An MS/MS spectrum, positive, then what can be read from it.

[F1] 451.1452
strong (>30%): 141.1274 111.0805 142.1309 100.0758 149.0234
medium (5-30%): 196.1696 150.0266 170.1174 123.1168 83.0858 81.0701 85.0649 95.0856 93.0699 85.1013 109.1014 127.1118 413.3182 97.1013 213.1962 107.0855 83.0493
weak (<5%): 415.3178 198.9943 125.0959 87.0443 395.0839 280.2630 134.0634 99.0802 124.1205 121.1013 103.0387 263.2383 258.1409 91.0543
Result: Small ions: 141.1274 C9H17O+, 127.1118 C8H15O+, 123.1168 C9H15+, 111.0805 C7H11O+, 109.1014 C8H13+, 107.0855 C8H11+, 100.0758 C5H10NO+, 97.1013 C7H13+, 95.0856 C7H11+, 93.0699 C7H9+, 85.1013 C6H13+, 85.0649 C5H9O+, 83.0858 C6H11+, 83.0493 C5H7O+, 81.0701 C6H9+. RT 11.3 min.

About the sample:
Source given for the study: environmental samples
MS platform: Q Exactive
Study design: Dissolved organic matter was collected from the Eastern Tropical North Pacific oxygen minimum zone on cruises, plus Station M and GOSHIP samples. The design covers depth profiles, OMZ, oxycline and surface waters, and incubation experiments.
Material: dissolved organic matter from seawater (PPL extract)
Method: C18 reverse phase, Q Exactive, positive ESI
Extract: solid phase extraction (PPL), methanol
Dataset: Lab ETNP 2017 and 2018
Tags: DOM, marine metabolomes
